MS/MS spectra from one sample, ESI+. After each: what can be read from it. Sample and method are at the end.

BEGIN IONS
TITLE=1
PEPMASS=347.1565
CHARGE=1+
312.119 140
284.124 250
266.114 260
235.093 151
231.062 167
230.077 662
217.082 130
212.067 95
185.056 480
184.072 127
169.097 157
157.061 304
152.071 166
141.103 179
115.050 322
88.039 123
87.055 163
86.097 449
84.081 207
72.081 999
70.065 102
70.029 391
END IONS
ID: Likely formula C13H22N4O7 ([M+H]+, ion C13H23N4O7+). Estimated probability 0.90. tR 0.4 min.
Assigned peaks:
  312.119 C13H18N3O6+
  284.124 C12H18N3O5+
  266.114 C12H16N3O4+
  235.093 C8H15N2O6+
  231.062 C8H11N2O6+
  230.077 C8H12N3O5+
  217.082 C8H13N2O5+
  212.067 C8H10N3O4+
  185.056 C7H9N2O4+
  184.072 C7H10N3O3+
  169.097 C8H13N2O2+
  157.061 C6H9N2O3+
  152.071 C8H10NO2+
  141.103 C7H13N2O+
  115.050 C4H7N2O2+
  88.039 C3H6NO2+
  87.055 C3H7N2O+
  86.097 C5H12N+
  84.081 C5H10N+
  72.081 C4H10N+
  70.065 C4H8N+
  70.029 C3H4NO+
Ranked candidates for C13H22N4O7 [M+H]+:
  7% Asp-Asn-Val, CC(C)C(NC(=O)C(CC(N)=O)NC(=O)C(N)CC(=O)O)C(=O)O
  6% Asn-Asp-Val, CC(C)C(NC(=O)C(CC(=O)O)NC(=O)C(N)CC(N)=O)C(=O)O
  87% something else

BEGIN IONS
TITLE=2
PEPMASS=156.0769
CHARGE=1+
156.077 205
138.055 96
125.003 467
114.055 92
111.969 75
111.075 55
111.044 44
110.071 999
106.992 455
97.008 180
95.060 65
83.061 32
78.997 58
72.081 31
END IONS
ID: [M+H]+ of C6H9N3O2, probably histidine, NC(Cc1c[nH]cn1)C(=O)O. tR 0.4 min.

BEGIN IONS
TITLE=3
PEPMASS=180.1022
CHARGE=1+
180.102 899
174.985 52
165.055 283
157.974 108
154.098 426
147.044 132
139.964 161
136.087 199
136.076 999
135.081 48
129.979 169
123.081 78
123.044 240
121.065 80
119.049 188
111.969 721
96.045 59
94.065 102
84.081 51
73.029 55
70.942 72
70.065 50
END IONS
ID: The ion is C10H14NO2+. May be an in-source fragment. tR 0.5 min.

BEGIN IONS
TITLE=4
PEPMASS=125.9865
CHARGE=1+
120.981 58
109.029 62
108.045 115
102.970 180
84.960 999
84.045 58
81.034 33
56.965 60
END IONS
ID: Probably not a sample metabolite as such: calcium adduct ion, CaC3H4NO2+. Estimated probability 0.65. tR 0.4 min.

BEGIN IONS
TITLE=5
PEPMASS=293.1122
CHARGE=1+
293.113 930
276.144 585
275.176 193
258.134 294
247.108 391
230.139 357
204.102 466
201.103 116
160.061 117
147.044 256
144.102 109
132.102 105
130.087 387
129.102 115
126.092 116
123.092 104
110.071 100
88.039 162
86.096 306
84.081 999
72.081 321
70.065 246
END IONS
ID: Best ion formula, uncertain: C14H17N2O5+. This scan alone may not settle the call. Estimated probability 0.78. tR 0.4 min.
Assigned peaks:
  293.113 C14H17N2O5+ precursor
  247.108 C13H15N2O3+
  204.102 C12H14NO2+
  201.103 C12H13N2O+
  160.061 C6H10NO4+
  147.044 C9H7O2+
  130.087 C6H12NO2+
  129.102 C6H13N2O+
  126.092 C7H12NO+
  123.092 C7H11N2+
  88.039 C3H6NO2+
  86.096 C5H12N+
  84.081 C5H10N+
  72.081 C4H10N+
  70.065 C4H8N+

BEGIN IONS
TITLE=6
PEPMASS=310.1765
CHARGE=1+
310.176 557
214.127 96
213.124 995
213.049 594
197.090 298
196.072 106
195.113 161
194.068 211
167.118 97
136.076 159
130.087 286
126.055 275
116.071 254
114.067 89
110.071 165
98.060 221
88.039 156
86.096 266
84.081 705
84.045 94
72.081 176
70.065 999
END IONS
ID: [M+H]+ of C15H23N3O4; a weak lead is Pro-Pro-Pro, O=C(O)C1CCCN1C(=O)C1CCCN1C(=O)C1CCCN1 or something close to it. Likely class: Polypeptides. Estimated probability 0.67. tR 0.4 min.
Assigned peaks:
  310.176 C15H24N3O4+ precursor
  213.124 C10H17N2O3+
  196.072 C8H10N3O3+
  195.113 C10H15N2O2+
  167.118 C9H15N2O+
  136.076 C8H10NO+
  130.087 C6H12NO2+
  126.055 C6H8NO2+
  116.071 C5H10NO2+
  114.067 C4H8N3O+
  110.071 C5H8N3+
  98.060 C5H8NO+
  88.039 C3H6NO2+
  86.096 C5H12N+
  84.081 C5H10N+
  84.045 C4H6NO+
  72.081 C4H10N+
  70.065 C4H8N+
Ranked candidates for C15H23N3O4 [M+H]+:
  67% Pro-Pro-Pro, O=C(O)C1CCCN1C(=O)C1CCCN1C(=O)C1CCCN1
  33% something else

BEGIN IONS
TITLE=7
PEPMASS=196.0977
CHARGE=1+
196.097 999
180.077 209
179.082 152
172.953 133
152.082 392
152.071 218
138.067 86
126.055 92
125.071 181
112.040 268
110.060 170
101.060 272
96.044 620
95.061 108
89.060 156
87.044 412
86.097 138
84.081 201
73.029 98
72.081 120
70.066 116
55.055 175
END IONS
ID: Likely formula C10H13NO3 ([M+H]+, ion C10H14NO3+). Estimated probability 0.83. tR 0.3 min.
Assigned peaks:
  196.097 C10H14NO3+ precursor
  152.071 C8H10NO2+
  126.055 C6H8NO2+
  112.040 C5H6NO2+
  110.060 C6H8NO+
  101.060 C5H9O2+
  96.044 C5H6NO+
  89.060 C4H9O2+
  87.044 C4H7O2+
  84.081 C5H10N+
  73.029 C3H5O2+
  72.081 C4H10N+
  70.066 C4H8N+
  55.055 C4H7+

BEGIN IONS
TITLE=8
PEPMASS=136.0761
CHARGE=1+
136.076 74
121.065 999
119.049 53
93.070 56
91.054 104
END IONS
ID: The ion is C8H10NO+. May be an in-source fragment. tR 0.3 min.

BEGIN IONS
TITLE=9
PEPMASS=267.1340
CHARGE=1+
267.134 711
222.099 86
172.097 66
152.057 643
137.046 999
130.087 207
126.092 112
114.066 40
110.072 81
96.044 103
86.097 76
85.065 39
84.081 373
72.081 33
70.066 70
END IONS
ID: The ion is C13H19N2O4+. This scan alone may not settle the call. tR 0.4 min.

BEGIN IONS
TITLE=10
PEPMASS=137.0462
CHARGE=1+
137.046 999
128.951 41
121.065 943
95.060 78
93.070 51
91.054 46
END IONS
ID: Best ion formula, uncertain: C5H5N4O+. tR 0.4 min.

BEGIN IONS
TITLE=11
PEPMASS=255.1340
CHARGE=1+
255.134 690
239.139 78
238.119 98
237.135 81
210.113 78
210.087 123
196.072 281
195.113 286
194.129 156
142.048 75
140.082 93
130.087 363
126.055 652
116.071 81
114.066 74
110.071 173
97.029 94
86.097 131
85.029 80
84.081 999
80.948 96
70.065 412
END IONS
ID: Likely formula C12H18N2O4 ([M+H]+, ion C12H19N2O4+). Likely class: Carboxylic acids and derivatives. This scan alone may not settle the call. Estimated probability 0.89. tR 0.3 min.
Assigned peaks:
  255.134 C12H19N2O4+ precursor
  210.113 C11H16NO3+
  195.113 C10H15N2O2+
  130.087 C6H12NO2+
  126.055 C6H8NO2+
  116.071 C5H10NO2+
  97.029 C5H5O2+
  86.097 C5H12N+
  85.029 C4H5O2+
  84.081 C5H10N+
  70.065 C4H8N+
Ranked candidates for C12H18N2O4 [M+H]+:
  30% Pyridosine, Cc1cc(=O)c(O)cn1CCCCC(N)C(=O)O
  6% Cc1c(O)c(=O)ccn1CCCCC(N)C(=O)O
  5% NC(CCCC[n+]1cc([O-])cc(CO)c1)C(=O)O
  3% Furosine, NC(CCCCNCC(=O)c1ccco1)C(=O)O
  56% something else

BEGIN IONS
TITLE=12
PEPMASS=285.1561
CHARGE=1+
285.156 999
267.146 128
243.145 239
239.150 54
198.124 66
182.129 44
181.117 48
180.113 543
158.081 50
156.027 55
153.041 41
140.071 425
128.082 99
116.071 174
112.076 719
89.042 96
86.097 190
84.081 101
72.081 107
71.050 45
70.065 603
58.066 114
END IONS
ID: Likely formula C12H20N4O4 ([M+H]+, ion C12H21N4O4+). Likely class: Carboxylic acids and derivatives. Estimated probability 0.83. tR 0.4 min.
Assigned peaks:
  285.156 C12H21N4O4+ precursor
  267.146 C12H19N4O3+
  243.145 C10H19N4O3+
  239.150 C11H19N4O2+
  198.124 C9H16N3O2+
  182.129 C9H16N3O+
  180.113 C9H14N3O+
  158.081 C7H12NO3+
  153.041 C5H5N4O2+
  140.071 C7H10NO2+
  128.082 C5H10N3O+
  116.071 C5H10NO2+
  112.076 C6H10NO+
  86.097 C5H12N+
  84.081 C5H10N+
  72.081 C4H10N+
  71.050 C4H7O+
  70.065 C4H8N+
  58.066 C3H8N+

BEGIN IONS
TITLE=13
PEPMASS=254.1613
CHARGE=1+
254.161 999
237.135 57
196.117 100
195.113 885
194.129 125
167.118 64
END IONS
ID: [M+H]+ of C11H19N5O2; a weak lead is Verpacamide A, NC(N)=NCCCC1NC(=O)C2CCCN2C1=O or something close to it. Likely class: Carboxylic acids and derivatives. Estimated probability 0.60. tR 0.4 min.
Assigned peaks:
  254.161 C11H20N5O2+ precursor
  237.135 C11H17N4O2+
  195.113 C10H15N2O2+
  194.129 C10H16N3O+
  167.118 C9H15N2O+
Ranked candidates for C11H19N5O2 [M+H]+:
  60% Verpacamide A, NC(N)=NCCCC1NC(=O)C2CCCN2C1=O
  40% something else

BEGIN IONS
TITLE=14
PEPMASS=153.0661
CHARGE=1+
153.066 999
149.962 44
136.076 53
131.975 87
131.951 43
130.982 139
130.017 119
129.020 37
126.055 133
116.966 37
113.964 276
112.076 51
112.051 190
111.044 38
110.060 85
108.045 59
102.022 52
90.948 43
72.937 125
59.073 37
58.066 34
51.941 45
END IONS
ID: The ion is C7H9N2O2+. May be an in-source fragment. tR 0.4 min.

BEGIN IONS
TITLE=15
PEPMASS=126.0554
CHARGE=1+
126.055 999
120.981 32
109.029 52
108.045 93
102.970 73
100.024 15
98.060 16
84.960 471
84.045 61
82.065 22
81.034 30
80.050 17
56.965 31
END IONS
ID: The ion is C6H8NO2+. tR 0.3 min.

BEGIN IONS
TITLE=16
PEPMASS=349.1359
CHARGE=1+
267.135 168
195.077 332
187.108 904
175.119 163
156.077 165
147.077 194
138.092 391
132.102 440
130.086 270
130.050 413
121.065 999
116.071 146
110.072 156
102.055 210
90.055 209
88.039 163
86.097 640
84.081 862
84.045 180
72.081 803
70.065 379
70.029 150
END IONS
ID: Fragments with one fitting formula: 156.077 C6H10N3O2+, 147.077 C5H11N2O3+, 138.092 C8H12NO+, 132.102 C6H14NO2+, 130.086 C6H12NO2+, 130.050 C5H8NO3+, 121.065 C8H9O+, 116.071 C5H10NO2+, 110.072 C5H8N3+, 102.055 C4H8NO2+, 90.055 C3H8NO2+, 88.039 C3H6NO2+, 86.097 C5H12N+, 84.081 C5H10N+, 84.045 C4H6NO+, 72.081 C4H10N+, 70.065 C4H8N+, 70.029 C3H4NO+. Tentative formulas, best first: C12H21N4O8+ (97% of fragment height). tR 0.3 min.

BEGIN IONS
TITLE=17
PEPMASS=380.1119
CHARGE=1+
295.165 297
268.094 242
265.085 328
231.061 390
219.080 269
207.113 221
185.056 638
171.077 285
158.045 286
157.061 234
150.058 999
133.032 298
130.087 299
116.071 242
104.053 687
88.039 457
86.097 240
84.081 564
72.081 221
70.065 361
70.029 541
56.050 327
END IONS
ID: [M+H]+ of C13H21N3O8S; a weak lead is Met-Asp-Asp, CSCCC(N)C(=O)NC(CC(=O)O)C(=O)NC(CC(=O)O)C(=O)O or something close to it. Estimated probability 0.51. tR 0.5 min.
Assigned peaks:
  268.094 C11H14N3O5+
  265.085 C9H17N2O5S+
  231.061 C8H11N2O6+
  219.080 C8H15N2O3S+
  207.113 C11H15N2O2+
  185.056 C7H9N2O4+
  171.077 C7H11N2O3+
  158.045 C6H8NO4+
  157.061 C6H9N2O3+
  150.058 C5H12NO2S+
  133.032 C5H9O2S+
  130.087 C6H12NO2+
  116.071 C5H10NO2+
  104.053 C4H10NS+
  88.039 C3H6NO2+
  86.097 C5H12N+
  84.081 C5H10N+
  72.081 C4H10N+
  70.065 C4H8N+
  70.029 C3H4NO+
  56.050 C3H6N+

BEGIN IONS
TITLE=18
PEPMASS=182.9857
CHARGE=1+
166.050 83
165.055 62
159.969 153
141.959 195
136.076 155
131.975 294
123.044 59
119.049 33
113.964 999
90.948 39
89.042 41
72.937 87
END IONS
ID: Probably not a sample metabolite as such: iron adduct ion, FeC5H7N2O2+. Estimated probability 0.77. tR 0.4 min.

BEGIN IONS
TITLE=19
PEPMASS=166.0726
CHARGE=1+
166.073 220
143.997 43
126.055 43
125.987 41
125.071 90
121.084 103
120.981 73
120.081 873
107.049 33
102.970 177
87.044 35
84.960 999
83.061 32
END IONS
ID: Best ion formula, uncertain: C6H8N5O+. The call may need more than this one scan. Much of the strong signal is not assigned to this ion. tR 0.5 min.

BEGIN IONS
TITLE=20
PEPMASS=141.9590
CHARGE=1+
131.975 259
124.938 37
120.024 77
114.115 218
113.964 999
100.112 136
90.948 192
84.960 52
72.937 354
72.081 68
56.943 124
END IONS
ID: Likely inorganic or metal-containing ion. Estimated probability 0.80. tR 0.4 min.

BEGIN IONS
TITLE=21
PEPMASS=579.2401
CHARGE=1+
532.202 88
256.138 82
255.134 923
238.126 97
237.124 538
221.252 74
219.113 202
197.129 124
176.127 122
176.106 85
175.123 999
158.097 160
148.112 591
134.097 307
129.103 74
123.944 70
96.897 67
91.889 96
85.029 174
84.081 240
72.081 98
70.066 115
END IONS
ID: Losses from the precursor: C12H20O10 to 255.134. Fragments with one fitting formula: 158.097 C11H12N+, 148.112 C10H14N+, 134.097 C9H12N+, 129.103 C6H13N2O+, 85.029 C4H5O2+, 84.081 C5H10N+, 72.081 C4H10N+, 70.066 C4H8N+. tR 0.5 min.

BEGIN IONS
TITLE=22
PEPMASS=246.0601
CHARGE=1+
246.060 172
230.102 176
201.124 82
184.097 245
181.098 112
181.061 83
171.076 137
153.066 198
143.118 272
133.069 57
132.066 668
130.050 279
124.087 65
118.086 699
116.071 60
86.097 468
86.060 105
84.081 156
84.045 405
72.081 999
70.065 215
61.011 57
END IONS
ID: Fragments with one fitting formula: 153.066 C7H9N2O2+, 132.066 C5H10NO3+, 130.050 C5H8NO3+, 118.086 C5H12NO2+, 116.071 C5H10NO2+, 86.060 C4H8NO+, 84.081 C5H10N+, 84.045 C4H6NO+, 72.081 C4H10N+, 70.065 C4H8N+. Tentative formulas, best first: C9H12NO7+ (62% of fragment height). tR 0.4 min.

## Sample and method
Organism or sample type: Mus musculus
MS platform: Q Exactive
Preparation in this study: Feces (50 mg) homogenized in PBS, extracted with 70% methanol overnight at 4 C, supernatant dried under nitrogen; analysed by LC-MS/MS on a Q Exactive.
Sample metadata: treatment: mono-colonized with Clostridium perfringes; material: feces
Data set: Mono-Colonized GF Reporter Mice
Repository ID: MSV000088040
